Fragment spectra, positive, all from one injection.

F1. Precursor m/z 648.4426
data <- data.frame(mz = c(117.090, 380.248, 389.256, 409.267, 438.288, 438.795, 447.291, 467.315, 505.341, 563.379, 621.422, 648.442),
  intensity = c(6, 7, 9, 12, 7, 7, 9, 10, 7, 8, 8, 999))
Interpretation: Ion formula probably C39H63NNaO3S+. A better scan would help confirm this. RT = 690 s

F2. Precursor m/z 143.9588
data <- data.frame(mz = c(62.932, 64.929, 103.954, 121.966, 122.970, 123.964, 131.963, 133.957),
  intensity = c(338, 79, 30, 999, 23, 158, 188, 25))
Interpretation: Likely inorganic or metal-containing ion. RT = 697 s

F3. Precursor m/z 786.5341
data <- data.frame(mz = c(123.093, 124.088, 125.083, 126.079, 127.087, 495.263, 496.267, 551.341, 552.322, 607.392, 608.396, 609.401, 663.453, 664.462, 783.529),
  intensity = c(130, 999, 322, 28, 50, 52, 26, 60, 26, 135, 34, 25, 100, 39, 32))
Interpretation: Ion formula probably C42H77NO10P+. A better scan would help confirm this. RT = 713 s

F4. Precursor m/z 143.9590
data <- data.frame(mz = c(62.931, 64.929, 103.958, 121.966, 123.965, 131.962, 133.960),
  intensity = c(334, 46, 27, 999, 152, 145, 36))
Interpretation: Likely inorganic or metal-containing ion. RT = 718 s

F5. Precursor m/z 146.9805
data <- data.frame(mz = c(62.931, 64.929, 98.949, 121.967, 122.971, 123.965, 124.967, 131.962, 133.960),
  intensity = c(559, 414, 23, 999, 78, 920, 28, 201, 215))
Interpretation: Likely inorganic or metal-containing ion. RT = 721 s

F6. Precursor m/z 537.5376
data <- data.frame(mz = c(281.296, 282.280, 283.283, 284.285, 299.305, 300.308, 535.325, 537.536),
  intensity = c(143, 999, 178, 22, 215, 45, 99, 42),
  assignment = c("C18H37N2+", "C18H36NO+", NA, NA, "C18H39N2O+", NA, NA, "C34H69N2O2+ precursor"))
Interpretation: [M+H]+ of C34H68N2O2; a weak lead is N-[2-(hexadecanoylamino)ethyl]hexadecanamide, CCCCCCCCCCCCCCCC(=O)NCCNC(=O)CCCCCCCCCCCCCCC or something close to it. Class: Fatty Acyls. RT = 723 s.
Candidates for C34H68N2O2 [M+H]+, with the chance of each: N-[2-(hexadecanoylamino)ethyl]hexadecanamide, CCCCCCCCCCCCCCCC(=O)NCCNC(=O)CCCCCCCCCCCCCCC, p=68% | something else, p=32%

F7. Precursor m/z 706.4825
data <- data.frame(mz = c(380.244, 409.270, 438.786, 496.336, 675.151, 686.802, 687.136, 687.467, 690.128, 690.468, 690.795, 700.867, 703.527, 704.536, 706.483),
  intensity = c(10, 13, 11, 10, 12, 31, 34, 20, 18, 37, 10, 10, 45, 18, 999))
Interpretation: Ion formula probably C40H69NO7P+. A better scan would help confirm this. RT = 734 s

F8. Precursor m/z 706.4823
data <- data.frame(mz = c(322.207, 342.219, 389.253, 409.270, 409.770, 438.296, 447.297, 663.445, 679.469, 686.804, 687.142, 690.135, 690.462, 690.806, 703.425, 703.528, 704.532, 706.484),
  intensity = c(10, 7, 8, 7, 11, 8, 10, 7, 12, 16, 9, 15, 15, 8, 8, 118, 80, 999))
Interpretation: Ion formula probably C40H69NO7P+. A better scan would help confirm this. RT = 735 s

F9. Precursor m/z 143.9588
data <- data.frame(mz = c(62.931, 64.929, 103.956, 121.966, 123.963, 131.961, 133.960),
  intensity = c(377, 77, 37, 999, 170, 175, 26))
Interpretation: Likely inorganic or metal-containing ion. RT = 736 s

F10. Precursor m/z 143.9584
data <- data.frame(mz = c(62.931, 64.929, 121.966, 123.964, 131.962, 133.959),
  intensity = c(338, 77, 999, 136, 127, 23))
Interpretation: Likely inorganic or metal-containing ion. RT = 738 s

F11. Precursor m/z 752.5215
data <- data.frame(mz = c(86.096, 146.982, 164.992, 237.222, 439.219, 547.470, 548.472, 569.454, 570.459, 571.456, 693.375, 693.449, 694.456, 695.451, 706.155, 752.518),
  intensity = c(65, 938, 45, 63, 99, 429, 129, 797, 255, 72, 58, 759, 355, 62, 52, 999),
  assignment = c("C5H12N+", "C2H5NaO4P+", "C2H7NaO5P+", "C16H29O+", NA, NA, NA, NA, NA, NA, NA, "C37H67NaO8P+", NA, NA, NA, "C40H76NNaO8P+ precursor"))
Interpretation: C40H76NNaO8P+; most likely C40H76NO8P as [M+Na]+. No structure assigned. Class: Glycerophospholipids. RT = 754 s

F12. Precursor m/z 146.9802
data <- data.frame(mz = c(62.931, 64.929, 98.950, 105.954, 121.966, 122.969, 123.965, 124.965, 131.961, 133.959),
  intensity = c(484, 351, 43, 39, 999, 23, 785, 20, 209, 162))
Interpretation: Likely inorganic or metal-containing ion. RT = 755 s

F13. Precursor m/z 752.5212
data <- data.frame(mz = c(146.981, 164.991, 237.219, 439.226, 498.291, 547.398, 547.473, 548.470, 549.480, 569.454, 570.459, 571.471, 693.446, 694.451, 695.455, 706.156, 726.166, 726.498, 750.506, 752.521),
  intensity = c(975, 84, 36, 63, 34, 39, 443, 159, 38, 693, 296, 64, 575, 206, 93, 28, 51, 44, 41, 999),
  assignment = c("C2H5NaO4P+", "C2H7NaO5P+", NA, "C21H37NaO6P+", NA, NA, NA, NA, NA, NA, NA, NA, "C37H67NaO8P+", NA, NA, NA, NA, NA, NA, "C40H76NNaO8P+ precursor"))
Interpretation: C40H76NNaO8P+; most likely C40H76NO8P as [M+Na]+. No structure assigned. RT = 756 s

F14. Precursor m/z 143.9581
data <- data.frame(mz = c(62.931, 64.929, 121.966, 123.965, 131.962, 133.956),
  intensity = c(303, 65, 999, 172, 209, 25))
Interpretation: Likely inorganic or metal-containing ion. RT = 764 s

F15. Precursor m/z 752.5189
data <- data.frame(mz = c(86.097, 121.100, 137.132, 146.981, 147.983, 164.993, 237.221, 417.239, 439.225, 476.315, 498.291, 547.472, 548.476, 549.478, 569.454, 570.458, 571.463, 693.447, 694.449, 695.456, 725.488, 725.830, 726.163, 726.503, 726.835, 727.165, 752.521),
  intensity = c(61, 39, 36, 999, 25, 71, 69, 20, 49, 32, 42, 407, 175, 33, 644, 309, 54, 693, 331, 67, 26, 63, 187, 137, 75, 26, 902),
  assignment = c("C5H12N+", NA, NA, "C2H5NaO4P+", NA, "C2H7NaO5P+", NA, NA, "C21H37NaO6P+", NA, NA, NA, NA, NA, NA, NA, NA, "C37H67NaO8P+", NA, NA, NA, NA, NA, NA, NA, NA, "C40H76NNaO8P+ precursor"))
Interpretation: C40H76NNaO8P+; most likely C40H76NO8P as [M+Na]+. No structure assigned. Class: Glycerophospholipids. RT = 768 s

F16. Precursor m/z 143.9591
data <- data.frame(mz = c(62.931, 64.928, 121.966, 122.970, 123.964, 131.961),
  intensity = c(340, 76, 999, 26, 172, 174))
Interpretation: Likely inorganic or metal-containing ion. RT = 769 s

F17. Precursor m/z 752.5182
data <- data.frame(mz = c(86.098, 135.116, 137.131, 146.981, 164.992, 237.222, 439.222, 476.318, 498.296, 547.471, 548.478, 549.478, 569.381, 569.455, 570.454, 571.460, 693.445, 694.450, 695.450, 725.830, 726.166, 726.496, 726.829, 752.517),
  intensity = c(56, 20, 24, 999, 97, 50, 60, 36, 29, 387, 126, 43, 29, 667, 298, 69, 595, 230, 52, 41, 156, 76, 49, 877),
  assignment = c("C5H12N+", NA, NA, "C2H5NaO4P+", "C2H7NaO5P+", "C16H29O+", "C21H37NaO6P+", NA, NA, NA, NA, NA, NA, NA, NA, NA, "C37H67NaO8P+", NA, NA, NA, NA, NA, NA, "C40H76NNaO8P+ precursor"))
Interpretation: C40H76NNaO8P+; most likely C40H76NO8P as [M+Na]+. No structure assigned. Class: Glycerophospholipids. RT = 770 s

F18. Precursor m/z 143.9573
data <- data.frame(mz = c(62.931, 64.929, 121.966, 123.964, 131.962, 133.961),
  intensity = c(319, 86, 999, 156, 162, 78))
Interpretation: Likely inorganic or metal-containing ion. RT = 770 s

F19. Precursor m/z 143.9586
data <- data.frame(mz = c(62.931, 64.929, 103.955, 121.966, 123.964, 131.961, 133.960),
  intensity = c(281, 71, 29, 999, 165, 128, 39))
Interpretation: Likely inorganic or metal-containing ion. RT = 772 s

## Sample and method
Source given for the study: food metagenome
Mass spectrometer: maXis
Extract: ethanol
Method: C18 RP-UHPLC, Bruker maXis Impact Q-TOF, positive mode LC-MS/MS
Material: food and beverage
Dataset: Global Foodomics dataset 3500
Tags: food
